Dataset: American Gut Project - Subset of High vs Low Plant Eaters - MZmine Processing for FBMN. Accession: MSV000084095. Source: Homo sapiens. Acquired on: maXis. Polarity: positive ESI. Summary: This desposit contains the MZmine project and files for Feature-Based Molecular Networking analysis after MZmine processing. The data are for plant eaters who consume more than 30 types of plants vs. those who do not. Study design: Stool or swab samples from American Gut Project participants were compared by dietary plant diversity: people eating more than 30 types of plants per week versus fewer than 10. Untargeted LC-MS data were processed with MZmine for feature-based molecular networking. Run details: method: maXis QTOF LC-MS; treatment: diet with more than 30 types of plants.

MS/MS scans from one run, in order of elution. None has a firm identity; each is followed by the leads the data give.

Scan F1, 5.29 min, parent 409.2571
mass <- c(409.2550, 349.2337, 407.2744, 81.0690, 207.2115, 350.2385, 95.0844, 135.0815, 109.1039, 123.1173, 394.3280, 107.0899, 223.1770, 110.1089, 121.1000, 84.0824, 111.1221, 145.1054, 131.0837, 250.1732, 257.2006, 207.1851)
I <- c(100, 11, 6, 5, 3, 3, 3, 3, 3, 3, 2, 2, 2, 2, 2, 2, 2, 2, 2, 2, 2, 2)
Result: By mass alone: 123.1173 C9H15+, 81.0690 C6H9+.

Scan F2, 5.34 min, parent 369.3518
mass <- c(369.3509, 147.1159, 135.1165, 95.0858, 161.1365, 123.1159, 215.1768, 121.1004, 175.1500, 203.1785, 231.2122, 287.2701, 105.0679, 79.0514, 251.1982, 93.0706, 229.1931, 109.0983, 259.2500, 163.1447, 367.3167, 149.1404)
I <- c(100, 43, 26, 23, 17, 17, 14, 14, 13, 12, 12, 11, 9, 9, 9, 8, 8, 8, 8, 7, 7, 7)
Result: Composition C27H45+; not identified further.

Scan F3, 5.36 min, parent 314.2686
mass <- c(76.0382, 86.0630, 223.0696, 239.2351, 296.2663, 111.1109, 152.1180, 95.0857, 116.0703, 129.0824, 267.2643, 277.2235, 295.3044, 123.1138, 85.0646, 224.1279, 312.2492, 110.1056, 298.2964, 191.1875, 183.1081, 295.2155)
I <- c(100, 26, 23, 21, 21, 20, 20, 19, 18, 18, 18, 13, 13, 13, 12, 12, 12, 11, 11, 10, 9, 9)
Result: [M+H]+ of C18H35NO3; a weak lead is N-palmitoylglycine, CCCCCCCCCCCCCCCC(=O)NCC(=O)O or something close to it. Some main peaks are unassigned, so the spectrum may be mixed.

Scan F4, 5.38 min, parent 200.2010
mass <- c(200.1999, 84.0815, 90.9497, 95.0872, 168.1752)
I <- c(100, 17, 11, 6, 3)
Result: Likely formula C12H25NO ([M+H]+, ion C12H26NO+). Estimated probability 0.71.
Assigned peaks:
  84.0815 C5H10N+
  168.1752 C11H22N+
  200.1999 precursor

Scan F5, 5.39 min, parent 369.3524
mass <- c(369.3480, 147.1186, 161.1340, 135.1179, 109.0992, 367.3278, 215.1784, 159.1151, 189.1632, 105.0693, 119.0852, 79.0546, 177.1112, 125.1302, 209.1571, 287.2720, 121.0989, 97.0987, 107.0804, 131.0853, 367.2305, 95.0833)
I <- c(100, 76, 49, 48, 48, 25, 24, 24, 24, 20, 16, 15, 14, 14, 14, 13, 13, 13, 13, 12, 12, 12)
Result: By mass alone: 131.0853 C10H11+, 119.0852 C9H11+, 105.0693 C8H9+, 79.0546 C6H7+.

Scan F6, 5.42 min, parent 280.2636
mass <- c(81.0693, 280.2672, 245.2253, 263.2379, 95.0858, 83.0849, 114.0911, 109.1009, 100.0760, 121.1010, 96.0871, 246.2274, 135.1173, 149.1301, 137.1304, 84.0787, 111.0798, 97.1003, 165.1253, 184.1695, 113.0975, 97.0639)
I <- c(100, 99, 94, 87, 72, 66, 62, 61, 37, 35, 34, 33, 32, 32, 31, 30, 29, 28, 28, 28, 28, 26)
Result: Tentatively the lipid FA 18:2 amide (C18H33NO, [M+H]+). Estimated probability 0.58.
Assigned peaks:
  81.0693 C6H9+
  83.0849 C6H11+
  95.0858 C7H11+
  97.0639 C6H9O+
  97.1003 C7H13+
  100.0760 C5H10NO+
  109.1009 C8H13+
  111.0798 C7H11O+
  114.0911 C6H12NO+
  121.1010 C9H13+
  135.1173 C10H15+
  184.1695 C11H22NO+
  245.2253 C18H29+

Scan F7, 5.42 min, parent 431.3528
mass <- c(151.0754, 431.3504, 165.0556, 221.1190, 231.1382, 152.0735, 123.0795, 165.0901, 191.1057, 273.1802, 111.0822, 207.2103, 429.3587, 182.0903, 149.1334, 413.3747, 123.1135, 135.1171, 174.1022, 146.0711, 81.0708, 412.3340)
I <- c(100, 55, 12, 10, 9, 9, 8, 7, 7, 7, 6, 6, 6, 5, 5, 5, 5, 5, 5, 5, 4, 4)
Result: Tentative composition C28H47O3+. Estimated probability 0.81.
Assigned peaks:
  123.0795 C8H11O+
  135.1171 C10H15+
  151.0754 C9H11O2+
  165.0901 C10H13O2+
  191.1057 C12H15O2+
  207.2103 C15H27+
  231.1382 C15H19O2+
  431.3504 precursor

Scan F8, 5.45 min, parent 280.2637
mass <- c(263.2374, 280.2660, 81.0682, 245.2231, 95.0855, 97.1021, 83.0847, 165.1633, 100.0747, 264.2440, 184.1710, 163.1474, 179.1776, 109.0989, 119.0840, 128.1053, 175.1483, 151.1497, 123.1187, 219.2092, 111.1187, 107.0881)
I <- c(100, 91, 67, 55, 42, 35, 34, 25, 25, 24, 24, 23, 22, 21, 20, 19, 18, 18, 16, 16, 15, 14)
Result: Losses from the precursor: NH3 to 263.2374. By mass alone: 165.1633 C12H21+, 163.1474 C12H19+, 95.0855 C7H11+, 83.0847 C6H11+.

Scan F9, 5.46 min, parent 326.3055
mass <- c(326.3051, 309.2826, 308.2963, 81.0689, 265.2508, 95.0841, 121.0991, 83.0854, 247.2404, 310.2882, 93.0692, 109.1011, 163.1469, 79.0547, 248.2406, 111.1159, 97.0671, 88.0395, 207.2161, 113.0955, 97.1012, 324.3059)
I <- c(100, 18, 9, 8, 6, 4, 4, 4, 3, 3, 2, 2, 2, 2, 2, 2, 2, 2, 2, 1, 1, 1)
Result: Composition C20H40NO2+; not identified further.

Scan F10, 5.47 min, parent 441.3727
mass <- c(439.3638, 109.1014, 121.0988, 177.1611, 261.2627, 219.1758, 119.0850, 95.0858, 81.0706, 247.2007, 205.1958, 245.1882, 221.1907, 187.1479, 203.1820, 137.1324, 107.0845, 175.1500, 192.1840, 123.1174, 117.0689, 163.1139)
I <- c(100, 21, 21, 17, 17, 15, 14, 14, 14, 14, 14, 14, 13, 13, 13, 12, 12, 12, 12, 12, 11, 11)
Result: Composition C30H49O2+; not identified further.

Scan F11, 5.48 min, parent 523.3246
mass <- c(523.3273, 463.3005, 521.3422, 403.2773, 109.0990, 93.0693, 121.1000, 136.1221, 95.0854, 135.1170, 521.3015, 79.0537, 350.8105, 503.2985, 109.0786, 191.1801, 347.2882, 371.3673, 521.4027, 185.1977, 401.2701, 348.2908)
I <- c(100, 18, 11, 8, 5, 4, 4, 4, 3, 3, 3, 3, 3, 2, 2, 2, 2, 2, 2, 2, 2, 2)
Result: By mass alone: 135.1170 C10H15+, 95.0854 C7H11+, 93.0693 C7H9+, 79.0537 C6H7+.

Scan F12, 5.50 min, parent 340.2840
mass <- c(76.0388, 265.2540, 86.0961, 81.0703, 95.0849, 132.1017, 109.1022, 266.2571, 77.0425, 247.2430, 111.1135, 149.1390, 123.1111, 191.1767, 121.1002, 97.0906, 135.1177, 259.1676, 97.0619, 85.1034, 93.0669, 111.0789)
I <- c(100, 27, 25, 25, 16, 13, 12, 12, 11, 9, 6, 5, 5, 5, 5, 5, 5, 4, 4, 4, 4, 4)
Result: Likely formula C20H37NO3 ([M+H]+, ion C20H38NO3+). Class: Carboxylic acids and derivatives. Estimated probability 0.78.
Assigned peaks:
  76.0388 C2H6NO2+
  81.0703 C6H9+
  86.0961 C5H12N+
  95.0849 C7H11+
  121.1002 C9H13+
  132.1017 C6H14NO2+

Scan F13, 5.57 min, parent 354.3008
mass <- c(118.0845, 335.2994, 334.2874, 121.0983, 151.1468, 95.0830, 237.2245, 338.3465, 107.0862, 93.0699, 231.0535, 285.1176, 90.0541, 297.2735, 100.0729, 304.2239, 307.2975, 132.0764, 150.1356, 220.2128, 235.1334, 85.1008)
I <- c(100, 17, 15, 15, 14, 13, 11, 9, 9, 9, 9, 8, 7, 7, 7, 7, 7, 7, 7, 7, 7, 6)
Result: Composition C21H40NO3+; not identified further. Some main peaks are unassigned, so the spectrum may be mixed.

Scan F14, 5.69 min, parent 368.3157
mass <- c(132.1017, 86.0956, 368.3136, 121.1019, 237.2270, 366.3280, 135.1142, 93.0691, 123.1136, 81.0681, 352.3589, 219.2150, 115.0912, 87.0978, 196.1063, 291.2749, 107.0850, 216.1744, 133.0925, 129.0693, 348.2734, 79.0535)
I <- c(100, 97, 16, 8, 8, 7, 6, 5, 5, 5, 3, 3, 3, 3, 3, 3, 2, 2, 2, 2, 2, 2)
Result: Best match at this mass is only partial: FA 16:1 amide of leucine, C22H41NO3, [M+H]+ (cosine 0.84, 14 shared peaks). Ranked ion formulas (unconfirmed): C22H42NO3+ (score 0.77, explains 46%). Top candidate: [M+H]+ of C22H41NO3. If C22H42NO3+: peaks explained: 132.1017 C6H14NO2+, 93.0691 C7H9+, 86.0956 C5H12N+.

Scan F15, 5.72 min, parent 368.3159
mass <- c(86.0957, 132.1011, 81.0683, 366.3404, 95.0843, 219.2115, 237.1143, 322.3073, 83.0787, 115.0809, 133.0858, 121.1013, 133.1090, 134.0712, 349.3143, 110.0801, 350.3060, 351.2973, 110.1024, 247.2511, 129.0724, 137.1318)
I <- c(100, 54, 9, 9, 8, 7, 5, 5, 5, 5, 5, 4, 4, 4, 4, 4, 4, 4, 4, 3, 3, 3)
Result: Tentative composition C22H42NO3+. The call may need more than this one scan. Estimated probability 0.62.
Assigned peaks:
  86.0957 C5H12N+
  121.1013 C9H13+
  132.1011 C6H14NO2+

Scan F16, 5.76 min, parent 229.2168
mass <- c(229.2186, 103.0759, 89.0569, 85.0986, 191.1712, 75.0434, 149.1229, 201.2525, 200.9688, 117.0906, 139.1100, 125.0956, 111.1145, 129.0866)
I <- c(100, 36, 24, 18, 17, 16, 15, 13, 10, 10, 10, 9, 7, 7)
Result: By mass alone: 117.0906 C6H13O2+, 75.0434 C3H7O2+.

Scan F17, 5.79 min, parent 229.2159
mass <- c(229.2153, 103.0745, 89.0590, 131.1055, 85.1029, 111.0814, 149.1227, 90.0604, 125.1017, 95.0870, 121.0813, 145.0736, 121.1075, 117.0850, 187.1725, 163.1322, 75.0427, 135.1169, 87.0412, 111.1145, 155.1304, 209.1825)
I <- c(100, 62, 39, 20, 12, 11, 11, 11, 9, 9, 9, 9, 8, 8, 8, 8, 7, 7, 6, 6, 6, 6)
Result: Likely formula C14H28O2 ([M+H]+, ion C14H29O2+).

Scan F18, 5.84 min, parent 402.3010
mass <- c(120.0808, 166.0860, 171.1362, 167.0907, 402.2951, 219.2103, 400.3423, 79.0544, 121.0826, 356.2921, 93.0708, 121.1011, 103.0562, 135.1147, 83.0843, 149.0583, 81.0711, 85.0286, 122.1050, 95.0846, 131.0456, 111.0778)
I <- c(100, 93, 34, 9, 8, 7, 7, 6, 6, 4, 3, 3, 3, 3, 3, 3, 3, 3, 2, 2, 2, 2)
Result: Tentatively the lipid FA 16:1 amide of phenylalanine (C25H39NO3, [M+H]+). Estimated probability 0.65.
Assigned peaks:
  79.0544 C6H7+
  120.0808 C8H10N+
  166.0860 C9H12NO2+
  219.2103 C16H27+
  402.2951 precursor

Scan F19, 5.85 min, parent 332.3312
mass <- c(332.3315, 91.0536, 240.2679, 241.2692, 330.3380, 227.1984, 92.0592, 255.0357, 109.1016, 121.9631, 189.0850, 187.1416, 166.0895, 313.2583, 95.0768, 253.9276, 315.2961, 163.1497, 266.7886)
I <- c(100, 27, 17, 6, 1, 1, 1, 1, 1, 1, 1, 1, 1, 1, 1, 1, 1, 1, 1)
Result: [M]+ of C23H42N; a weak lead is Benzyl-dimethyl-tetradecylammonium, CCCCCCCCCCCCCC[N+](C)(C)Cc1ccccc1 or something close to it. The call may need more than this one scan. Estimated probability 0.61.
Assigned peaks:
  91.0536 C7H7+
  240.2679 C16H34N+
  332.3315 precursor
Structure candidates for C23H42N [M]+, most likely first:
  Benzyl-dimethyl-tetradecylammonium, CCCCCCCCCCCCCC[N+](C)(C)Cc1ccccc1, p=0.61
  not listed, p=0.39

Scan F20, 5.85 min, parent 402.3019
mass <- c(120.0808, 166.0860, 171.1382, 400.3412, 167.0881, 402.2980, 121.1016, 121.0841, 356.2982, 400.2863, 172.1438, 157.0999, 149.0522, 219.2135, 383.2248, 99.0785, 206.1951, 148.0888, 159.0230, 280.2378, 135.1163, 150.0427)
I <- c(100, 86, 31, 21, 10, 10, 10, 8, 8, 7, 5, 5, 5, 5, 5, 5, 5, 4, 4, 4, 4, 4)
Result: Tentatively the lipid FA 16:1 amide of phenylalanine (C25H39NO3, [M+H]+). A better scan would help confirm this. Estimated probability 0.62.
Assigned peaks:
  120.0808 C8H10N+
  121.1016 C9H13+
  157.0999 C12H13+
  166.0860 C9H12NO2+
  171.1382 C10H19O2+
  402.2980 precursor

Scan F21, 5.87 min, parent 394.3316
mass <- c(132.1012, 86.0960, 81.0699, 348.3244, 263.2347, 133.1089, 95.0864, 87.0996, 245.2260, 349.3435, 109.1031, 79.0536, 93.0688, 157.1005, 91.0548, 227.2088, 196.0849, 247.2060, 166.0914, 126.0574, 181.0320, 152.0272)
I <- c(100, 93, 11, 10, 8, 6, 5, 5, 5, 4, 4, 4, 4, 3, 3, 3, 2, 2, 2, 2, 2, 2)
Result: Tentatively the lipid FA 18:2 amide of leucine (C24H43NO3, [M+H]+). Estimated probability 0.64.
Assigned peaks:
  81.0699 C6H9+
  86.0960 C5H12N+
  132.1012 C6H14NO2+
  245.2260 C18H29+
  348.3244 C23H42NO+

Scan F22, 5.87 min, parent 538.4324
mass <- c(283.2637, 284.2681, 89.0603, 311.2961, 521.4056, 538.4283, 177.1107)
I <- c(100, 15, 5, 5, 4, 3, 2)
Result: Tentative composition C28H60NO8+. Another ion of the same compound would help confirm this. Estimated probability 0.56.
Assigned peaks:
  283.2637 C18H35O2+
  521.4056 C28H57O8+
  538.4283 precursor
